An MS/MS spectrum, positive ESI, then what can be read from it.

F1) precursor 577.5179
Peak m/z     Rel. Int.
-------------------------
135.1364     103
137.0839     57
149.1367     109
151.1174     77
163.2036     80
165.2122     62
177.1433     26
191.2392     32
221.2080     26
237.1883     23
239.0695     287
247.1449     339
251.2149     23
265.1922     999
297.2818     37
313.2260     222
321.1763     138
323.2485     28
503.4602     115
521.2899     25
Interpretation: Ion formula probably C37H69O4+. Some main peaks are unassigned, so the spectrum may be mixed. Observed at 1593 s.

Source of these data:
Species: Mus musculus
Mass spectrometer: LTQ-FT Thermo Scientific
Preparation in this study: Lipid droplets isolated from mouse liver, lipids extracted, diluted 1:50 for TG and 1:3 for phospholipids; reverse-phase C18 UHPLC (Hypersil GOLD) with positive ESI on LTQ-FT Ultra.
Genotype: wild type
Method: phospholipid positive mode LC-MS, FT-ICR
Material: hepatocyte lipid droplets
Treatment: fed high-fat diet
Title: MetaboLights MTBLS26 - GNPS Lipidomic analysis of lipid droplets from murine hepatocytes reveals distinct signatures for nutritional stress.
Tags: murine
Accession: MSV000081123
